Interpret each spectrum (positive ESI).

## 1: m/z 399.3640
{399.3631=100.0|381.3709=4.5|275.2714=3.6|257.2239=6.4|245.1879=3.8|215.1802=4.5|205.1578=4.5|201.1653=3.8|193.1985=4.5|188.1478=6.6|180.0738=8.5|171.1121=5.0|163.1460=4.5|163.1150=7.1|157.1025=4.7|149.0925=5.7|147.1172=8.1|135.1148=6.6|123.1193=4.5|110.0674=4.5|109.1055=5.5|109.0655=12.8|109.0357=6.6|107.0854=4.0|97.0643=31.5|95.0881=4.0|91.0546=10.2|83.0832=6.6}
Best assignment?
Fragments with one fitting formula: 107.0854 C8H11+, 91.0546 C7H7+. Often a marker: 91.0546 (benzyl or tropylium); isomers are possible. Retention 556 s.

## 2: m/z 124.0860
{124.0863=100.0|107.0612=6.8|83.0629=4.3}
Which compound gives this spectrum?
Tentative composition C6H10N3+. This scan alone may not settle the call. Retention 557 s.

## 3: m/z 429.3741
{429.3687=78.4 = C29H49O2+ (precursor)|427.2266=11.1|373.3246=7.6|317.2445=10.2 = C21H33O2+|291.2948=8.5|261.1969=12.0|220.1638=10.2|219.1482=9.1|206.1211=12.9|205.1082=9.6|203.1019=7.3|192.0708=7.9|191.1063=11.1 = C12H15O2+|187.1125=7.0|175.0750=7.9 = C11H11O2+|166.0869=14.9|165.0903=100.0 = C10H13O2+|165.0672=12.9|164.0848=10.5|163.1106=30.4 = C11H15O+|163.0822=8.2|160.0502=8.2|159.1167=9.6 = C12H15+|154.0903=6.4|151.0793=13.5|149.0954=8.8 = C10H13O+|139.0760=13.5|137.0561=9.1|136.0879=18.1 = C9H12O+•|133.1015=8.5|128.0655=11.1|113.1391=7.3|109.0980=6.7|95.0840=11.1|85.0982=8.2|79.0525=7.3}
Identity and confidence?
Tentative composition C29H49O2+. Retention 559 s.

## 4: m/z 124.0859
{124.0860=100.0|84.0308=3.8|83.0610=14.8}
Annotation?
Ion formula C6H10N3+; adduct and structure open. This scan alone may not settle the call. Retention 559 s.

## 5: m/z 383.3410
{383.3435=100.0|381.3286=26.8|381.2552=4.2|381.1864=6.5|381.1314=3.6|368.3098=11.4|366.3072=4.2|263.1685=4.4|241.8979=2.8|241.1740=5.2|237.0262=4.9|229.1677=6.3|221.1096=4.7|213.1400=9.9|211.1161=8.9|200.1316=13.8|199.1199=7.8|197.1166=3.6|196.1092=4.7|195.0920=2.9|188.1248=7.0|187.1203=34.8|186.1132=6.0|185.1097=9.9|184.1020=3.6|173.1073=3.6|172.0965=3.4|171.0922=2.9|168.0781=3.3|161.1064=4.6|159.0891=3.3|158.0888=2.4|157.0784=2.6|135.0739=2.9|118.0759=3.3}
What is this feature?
Fragments with one fitting formula: 172.0965 C8H14NO3+, 161.1064 C10H13N2+. Retention 561 s.

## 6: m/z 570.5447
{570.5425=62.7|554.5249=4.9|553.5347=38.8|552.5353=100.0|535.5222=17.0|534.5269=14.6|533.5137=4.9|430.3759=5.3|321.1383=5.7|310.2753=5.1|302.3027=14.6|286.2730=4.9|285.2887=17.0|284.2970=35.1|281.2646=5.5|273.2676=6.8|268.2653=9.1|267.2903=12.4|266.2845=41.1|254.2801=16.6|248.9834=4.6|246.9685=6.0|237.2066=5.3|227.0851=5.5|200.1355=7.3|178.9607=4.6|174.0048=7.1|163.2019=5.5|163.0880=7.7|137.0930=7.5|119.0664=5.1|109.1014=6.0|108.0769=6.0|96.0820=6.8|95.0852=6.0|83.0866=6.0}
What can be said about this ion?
Ion formula C35H72NO4+; adduct and structure open. This scan alone may not settle the call. Retention 561 s.

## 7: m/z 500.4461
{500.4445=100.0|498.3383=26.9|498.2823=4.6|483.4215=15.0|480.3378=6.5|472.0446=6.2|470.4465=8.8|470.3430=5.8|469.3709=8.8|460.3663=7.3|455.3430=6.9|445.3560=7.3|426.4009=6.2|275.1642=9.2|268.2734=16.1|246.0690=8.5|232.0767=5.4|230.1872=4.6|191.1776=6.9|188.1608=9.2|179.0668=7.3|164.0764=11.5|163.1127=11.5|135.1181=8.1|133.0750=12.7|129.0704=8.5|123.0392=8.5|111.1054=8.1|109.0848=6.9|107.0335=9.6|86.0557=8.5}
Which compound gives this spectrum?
Tentative composition C33H58NO2+. Retention 561 s.

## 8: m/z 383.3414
{383.3415=100.0 = C26H43N2+ (precursor)|381.3264=2.1|381.2761=0.7|381.1915=1.6|369.3280=1.0|368.3253=1.2|321.1593=0.6|253.1364=1.6|239.0249=0.9|235.0943=0.6|213.1378=4.0 = C14H17N2+|212.1302=1.3|211.1099=0.7|200.1223=2.6|199.1261=2.1|198.1158=1.1|197.1100=0.9|195.0952=0.6|188.1257=3.4|187.1210=16.7 = C12H15N2+|186.1423=0.9|186.1144=7.0 = C12H14N2+•|185.1084=1.7|173.9886=0.9|173.0994=1.4|172.0995=3.4 = C11H12N2+•|171.0883=1.6|170.0806=0.7|163.0706=0.8|160.1020=1.2|159.0898=0.7|157.0774=0.5|151.1471=0.6|146.0941=1.8|141.0390=0.8|80.0230=0.7}
Identity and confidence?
Tentative composition C26H43N2+. Retention 563 s.

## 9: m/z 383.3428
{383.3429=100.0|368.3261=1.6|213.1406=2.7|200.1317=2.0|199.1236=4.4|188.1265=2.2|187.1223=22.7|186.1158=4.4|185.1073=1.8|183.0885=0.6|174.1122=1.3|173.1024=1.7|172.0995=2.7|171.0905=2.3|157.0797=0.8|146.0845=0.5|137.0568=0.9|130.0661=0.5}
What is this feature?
Candidate ion formulas, none certain: C26H43N2+, score 0.30. Fragments with one fitting formula: 174.1122 C8H16NO3+, 171.0905 C11H11N2+. Retention 564 s.

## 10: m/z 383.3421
{383.3424=100.0 = C26H43N2+ (precursor)|369.3232=0.5|368.3228=1.5|213.1378=2.4 = C14H17N2+|200.1283=1.7|199.1220=4.1 = C13H15N2+|197.1067=0.7|188.1264=2.8|187.1222=23.3 = C12H15N2+|187.0918=0.6|186.1146=6.1 = C12H14N2+•|185.1064=3.0 = C12H13N2+|174.1168=0.6|173.1055=1.0 = C11H13N2+|172.0986=2.0|171.0895=2.1|146.0950=0.6}
Identity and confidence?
Tentative composition C26H43N2+. Retention 564 s.

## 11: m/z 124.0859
{124.0851=100.0 = C6H10N3+ (precursor)|107.0577=5.6|83.0598=10.5 = C4H7N2+|82.0622=2.9}
Best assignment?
Ion formula C6H10N3+; adduct and structure open. Class: Diazines. This scan alone may not settle the call. Retention 565 s.

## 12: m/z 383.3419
{383.3419=100.0 = C26H43N2+ (precursor)|368.3162=4.1|213.1374=7.1 = C14H17N2+|200.1277=7.1|199.1215=12.7 = C13H15N2+|188.1253=5.9|187.1223=58.4 = C12H15N2+|186.1147=16.3 = C12H14N2+•|185.1059=5.1 = C12H13N2+|174.1177=2.8|173.1062=1.7|172.0979=7.0 = C11H12N2+•|171.0917=4.1 = C11H11N2+|159.0934=1.2|146.0950=1.5|131.0703=1.4|130.0640=1.9}
Which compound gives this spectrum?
Tentative composition C26H43N2+. Retention 566 s.

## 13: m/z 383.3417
{383.3421=100.0 = C26H43N2+ (precursor)|368.3213=2.2|213.1377=4.4 = C14H17N2+|201.1352=1.1|200.1304=6.9 = C13H16N2+•|199.1233=8.8|198.1102=1.8|197.1071=1.4|188.1253=6.8|187.1223=51.5 = C12H15N2+|186.1143=14.3 = C12H14N2+•|185.1084=9.2|183.0948=1.8|174.1174=3.2|173.1019=4.6|172.0972=4.5|171.0911=4.5 = C11H11N2+|160.0992=1.2|157.0774=1.4|147.0977=1.2|146.0952=2.3 = C10H12N+|131.0685=2.1|130.0637=3.7 = C9H8N+}
Best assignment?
Tentative composition C26H43N2+. This scan alone may not settle the call. Retention 566 s.

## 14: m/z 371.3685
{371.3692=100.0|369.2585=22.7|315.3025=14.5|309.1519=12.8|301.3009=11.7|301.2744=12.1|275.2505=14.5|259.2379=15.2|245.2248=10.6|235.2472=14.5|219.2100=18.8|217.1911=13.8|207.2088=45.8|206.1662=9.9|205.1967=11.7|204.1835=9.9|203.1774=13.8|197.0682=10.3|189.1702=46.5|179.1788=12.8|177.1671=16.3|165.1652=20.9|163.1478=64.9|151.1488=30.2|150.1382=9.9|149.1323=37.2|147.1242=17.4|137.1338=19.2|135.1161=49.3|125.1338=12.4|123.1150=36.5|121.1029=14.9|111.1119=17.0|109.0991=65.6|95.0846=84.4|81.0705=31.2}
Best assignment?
Fragments with one fitting formula: 163.1478 C12H19+, 149.1323 C11H17+, 147.1242 C5H15N4O+, 135.1161 C10H15+, 95.0846 C7H11+. Retention 570 s.

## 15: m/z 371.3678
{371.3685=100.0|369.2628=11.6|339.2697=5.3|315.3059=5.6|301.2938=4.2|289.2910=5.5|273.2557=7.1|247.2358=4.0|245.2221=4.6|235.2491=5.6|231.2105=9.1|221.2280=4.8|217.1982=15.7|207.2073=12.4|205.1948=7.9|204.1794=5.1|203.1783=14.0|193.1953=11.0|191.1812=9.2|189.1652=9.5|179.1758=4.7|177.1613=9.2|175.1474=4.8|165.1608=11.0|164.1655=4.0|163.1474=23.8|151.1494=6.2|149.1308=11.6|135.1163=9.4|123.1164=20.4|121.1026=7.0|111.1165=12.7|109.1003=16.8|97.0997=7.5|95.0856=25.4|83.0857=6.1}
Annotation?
Candidate ion formulas, none certain: C27H47+, score 0.52. Assuming C27H47+: fragments: 273.2557 C20H33+, 231.2105 C17H27+, 205.1948 C15H25+, 203.1783 C15H23+, 175.1474 C13H19+, 163.1474 C12H19+, 149.1308 C11H17+, 135.1163 C10H15+, 123.1164 C9H15+, 111.1165 C8H15+, 109.1003 C8H13+, 97.0997 C7H13+, 95.0856 C7H11+, 83.0857 C6H11+. Retention 571 s.

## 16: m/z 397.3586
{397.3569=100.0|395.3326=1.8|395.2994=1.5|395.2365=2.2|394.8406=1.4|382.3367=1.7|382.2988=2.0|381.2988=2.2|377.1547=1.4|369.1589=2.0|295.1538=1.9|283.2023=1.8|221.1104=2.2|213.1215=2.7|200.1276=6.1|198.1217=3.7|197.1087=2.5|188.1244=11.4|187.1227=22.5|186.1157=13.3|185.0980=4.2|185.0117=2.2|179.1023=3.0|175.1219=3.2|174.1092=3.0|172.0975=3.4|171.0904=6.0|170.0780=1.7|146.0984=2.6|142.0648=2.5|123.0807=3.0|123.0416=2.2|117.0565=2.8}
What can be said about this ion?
Tentative composition C27H45N2+. This scan alone may not settle the call. Retention 580 s.

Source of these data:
Organism or sample type: Homo sapiens
Acquired on: maXis
Extract: methanol-water (1:1)
Material: feces
Method: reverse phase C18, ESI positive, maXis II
Clinical group: healthy
Study: twin study
